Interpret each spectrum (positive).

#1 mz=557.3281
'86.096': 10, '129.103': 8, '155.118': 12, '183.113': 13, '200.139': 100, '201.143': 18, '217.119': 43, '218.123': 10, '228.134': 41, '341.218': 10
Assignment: Tentative composition C25H45N6O8+. Confidence 0.55. tR 3.2 min.
Peak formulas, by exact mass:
341.218 = C16H29N4O4+
228.134 = C10H18N3O3+
200.139 = C9H18N3O2+
183.113 = C9H15N2O2+
155.118 = C8H15N2O+
129.103 = C6H13N2O+
86.096 = C5H12N+

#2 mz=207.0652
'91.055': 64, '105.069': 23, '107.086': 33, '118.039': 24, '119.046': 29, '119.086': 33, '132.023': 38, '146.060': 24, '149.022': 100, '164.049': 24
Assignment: Fragments with one fitting formula: 118.039 C6H4N3+, 105.069 C8H9+. No formula scored well. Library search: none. tR 3.2 min.

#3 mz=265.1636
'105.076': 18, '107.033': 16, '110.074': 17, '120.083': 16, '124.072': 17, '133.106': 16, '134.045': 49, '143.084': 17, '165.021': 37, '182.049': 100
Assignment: Fragments with one fitting formula: 107.033 C3H7O4+. No formula scored well. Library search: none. tR 3.3 min.

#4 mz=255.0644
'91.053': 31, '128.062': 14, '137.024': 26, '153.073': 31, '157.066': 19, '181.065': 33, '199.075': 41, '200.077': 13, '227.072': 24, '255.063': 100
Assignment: [M+H]+ of C15H10O4; best candidate, uncertain: Daidzein, O=c1c(-c2ccc(O)cc2)coc2cc(O)ccc12. tR 4.0 min.

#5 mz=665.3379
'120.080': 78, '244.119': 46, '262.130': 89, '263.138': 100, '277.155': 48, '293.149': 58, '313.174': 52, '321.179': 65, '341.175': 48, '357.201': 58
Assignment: Fragments with one fitting formula: 120.080 C8H10N+. No formula scored well. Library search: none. tR 4.1 min.

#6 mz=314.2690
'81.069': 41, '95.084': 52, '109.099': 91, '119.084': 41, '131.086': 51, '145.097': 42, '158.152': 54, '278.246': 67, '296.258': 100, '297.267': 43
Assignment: Ion formula C18H36NO3+; adduct and structure open. Much of the strong signal is not assigned to this ion. tR 4.5 min.

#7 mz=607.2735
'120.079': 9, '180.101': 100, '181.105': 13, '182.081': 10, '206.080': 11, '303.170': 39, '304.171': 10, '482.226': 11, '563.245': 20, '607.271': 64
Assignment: Tentative composition C30H40N4NaO8+. This ion alone may not settle the call. Confidence 0.65. tR 4.5 min.
Peak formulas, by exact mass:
607.271 = precursor
182.081 = C9H12NO3+
180.101 = C10H14NO2+

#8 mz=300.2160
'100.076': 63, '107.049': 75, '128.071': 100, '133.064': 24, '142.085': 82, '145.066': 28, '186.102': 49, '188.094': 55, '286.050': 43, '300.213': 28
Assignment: Ion formula C16H30NO4+; adduct and structure open. tR 4.6 min.

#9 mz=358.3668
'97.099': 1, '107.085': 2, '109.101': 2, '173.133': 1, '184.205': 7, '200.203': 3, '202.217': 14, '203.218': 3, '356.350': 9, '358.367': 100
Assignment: Tentative composition C22H48NO2+. Confidence 0.85. tR 4.6 min.
Peak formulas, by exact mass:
358.367 = precursor
202.217 = C12H28NO+
184.205 = C12H26N+
109.101 = C8H13+
107.085 = C8H11+

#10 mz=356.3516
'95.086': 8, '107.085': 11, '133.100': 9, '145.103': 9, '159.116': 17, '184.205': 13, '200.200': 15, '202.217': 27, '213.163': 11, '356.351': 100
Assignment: Tentative composition C22H46NO2+. tR 4.6 min.

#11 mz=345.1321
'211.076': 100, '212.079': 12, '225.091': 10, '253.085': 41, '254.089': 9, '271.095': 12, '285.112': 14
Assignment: Ion C19H21O6+, likely [M+H]+ of C19H20O6; structure open. Confidence 0.89. tR 4.8 min.
Peak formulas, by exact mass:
285.112 = C17H17O4+ (C2H4O2 lost)
271.095 = C16H15O4+ (C3H6O2 lost)
253.085 = C16H13O3+ (C3H8O3 lost)
225.091 = C15H13O2+
211.076 = C14H11O2+

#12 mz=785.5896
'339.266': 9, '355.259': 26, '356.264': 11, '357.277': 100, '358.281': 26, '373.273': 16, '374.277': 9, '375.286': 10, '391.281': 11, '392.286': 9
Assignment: Ion formula C48H81O8+; adduct and structure open. A better scan would help confirm this. Confidence 0.96. tR 5.5 min.
Peak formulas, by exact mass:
373.273 = C24H37O3+
357.277 = C24H37O2+
339.266 = C24H35O+

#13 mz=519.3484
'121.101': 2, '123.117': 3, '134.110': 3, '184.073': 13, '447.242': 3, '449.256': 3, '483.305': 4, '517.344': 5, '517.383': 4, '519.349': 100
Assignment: Fragments with one fitting formula: 123.117 C9H15+, 121.101 C9H13+. No formula scored well. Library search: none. tR 6.2 min.

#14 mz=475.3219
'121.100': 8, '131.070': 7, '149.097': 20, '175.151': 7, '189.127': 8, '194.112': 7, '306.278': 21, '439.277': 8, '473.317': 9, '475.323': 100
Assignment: Fragments with one fitting formula: 131.070 C6H11O3+. No formula scored well. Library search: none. tR 6.2 min.

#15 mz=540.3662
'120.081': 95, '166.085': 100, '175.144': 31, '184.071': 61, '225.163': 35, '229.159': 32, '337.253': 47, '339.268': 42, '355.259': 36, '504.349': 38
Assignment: Fragments with one fitting formula: 120.081 C8H10N+. No formula scored well. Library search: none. tR 6.4 min.

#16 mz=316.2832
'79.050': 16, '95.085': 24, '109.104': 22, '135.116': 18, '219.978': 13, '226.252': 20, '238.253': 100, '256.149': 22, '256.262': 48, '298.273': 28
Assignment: Ion formula C18H38NO3+; adduct and structure open. tR 6.6 min.

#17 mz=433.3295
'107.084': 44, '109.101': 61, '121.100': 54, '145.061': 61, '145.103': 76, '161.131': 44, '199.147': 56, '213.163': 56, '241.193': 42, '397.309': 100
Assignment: Ion formula C27H45O4+; adduct and structure open. Much of the strong signal is not assigned to this ion. tR 6.6 min.

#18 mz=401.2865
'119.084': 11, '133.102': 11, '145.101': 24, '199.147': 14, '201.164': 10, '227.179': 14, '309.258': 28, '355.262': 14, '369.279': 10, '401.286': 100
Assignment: Fragments with one fitting formula: 145.101 C11H13+. No formula scored well. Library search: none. tR 6.6 min.

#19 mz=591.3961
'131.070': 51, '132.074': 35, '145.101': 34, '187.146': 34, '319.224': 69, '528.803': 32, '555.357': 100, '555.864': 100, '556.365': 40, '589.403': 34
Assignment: Fragments with one fitting formula: 145.101 C11H13+, 131.070 C6H11O3+. No formula scored well. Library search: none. tR 7.1 min.

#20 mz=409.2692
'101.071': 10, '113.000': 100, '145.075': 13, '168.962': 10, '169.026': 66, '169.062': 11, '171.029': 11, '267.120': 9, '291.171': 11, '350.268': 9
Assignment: Fragments with one fitting formula: 145.075 C9H9N2+, 101.071 C4H9N2O+. No formula scored well. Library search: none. tR 7.8 min.

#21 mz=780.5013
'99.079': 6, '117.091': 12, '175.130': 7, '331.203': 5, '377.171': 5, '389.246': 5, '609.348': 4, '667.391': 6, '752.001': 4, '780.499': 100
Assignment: Fragments with one fitting formula: 117.091 C6H13O2+. No formula scored well. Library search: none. tR 8.3 min.

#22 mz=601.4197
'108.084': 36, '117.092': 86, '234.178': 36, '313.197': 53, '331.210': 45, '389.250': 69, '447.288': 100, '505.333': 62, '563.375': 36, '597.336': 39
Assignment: No formula scored well. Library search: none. tR 8.3 min.

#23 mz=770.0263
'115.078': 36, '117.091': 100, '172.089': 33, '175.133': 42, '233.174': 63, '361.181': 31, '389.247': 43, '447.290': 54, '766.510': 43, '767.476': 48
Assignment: Fragments with one fitting formula: 117.091 C6H13O2+. No formula scored well. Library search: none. tR 8.7 min.

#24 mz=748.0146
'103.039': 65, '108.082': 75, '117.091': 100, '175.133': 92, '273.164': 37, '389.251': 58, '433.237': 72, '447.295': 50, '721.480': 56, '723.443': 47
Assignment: Fragments with one fitting formula: 117.091 C6H13O2+, 103.039 C4H7O3+. No formula scored well. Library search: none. tR 8.7 min.

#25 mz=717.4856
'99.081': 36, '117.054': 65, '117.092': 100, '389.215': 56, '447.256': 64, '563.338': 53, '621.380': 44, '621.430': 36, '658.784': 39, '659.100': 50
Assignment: Fragments with one fitting formula: 117.092 C6H13O2+, 117.054 C5H9O3+, 99.081 C6H11O+. No formula scored well. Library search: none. tR 8.8 min.

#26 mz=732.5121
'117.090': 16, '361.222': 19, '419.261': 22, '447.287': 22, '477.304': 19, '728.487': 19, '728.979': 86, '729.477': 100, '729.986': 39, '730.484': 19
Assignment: No formula scored well. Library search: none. tR 8.8 min.

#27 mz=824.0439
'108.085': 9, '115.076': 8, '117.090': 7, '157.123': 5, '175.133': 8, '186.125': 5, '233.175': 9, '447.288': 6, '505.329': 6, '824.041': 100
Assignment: Fragments with one fitting formula: 115.076 C6H11O2+. No formula scored well. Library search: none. tR 8.8 min.

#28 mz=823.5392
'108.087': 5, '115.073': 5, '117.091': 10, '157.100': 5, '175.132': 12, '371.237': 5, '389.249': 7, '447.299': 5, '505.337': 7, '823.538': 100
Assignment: Fragments with one fitting formula: 157.100 C12H13+, 117.091 C6H13O2+. No formula scored well. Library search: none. tR 8.8 min.

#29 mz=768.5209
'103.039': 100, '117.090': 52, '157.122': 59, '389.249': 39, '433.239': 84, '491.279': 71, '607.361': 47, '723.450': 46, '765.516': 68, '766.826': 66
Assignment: Fragments with one fitting formula: 157.122 C9H17O2+, 103.039 C4H7O3+. No formula scored well. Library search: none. tR 8.9 min.

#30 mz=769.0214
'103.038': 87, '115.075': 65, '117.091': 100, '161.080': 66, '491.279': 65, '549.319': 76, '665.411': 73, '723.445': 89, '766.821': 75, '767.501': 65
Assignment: Fragments with one fitting formula: 117.091 C6H13O2+. No formula scored well. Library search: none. tR 8.9 min.

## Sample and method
Sample origin: Mus musculus
Instrument: maXis
Run details: treatment: GOS in drinking water; method: C18 reverse phase, positive ESI LC-MS/MS; time: day of treatment: d7; material: feces; treatment stage: Treatment
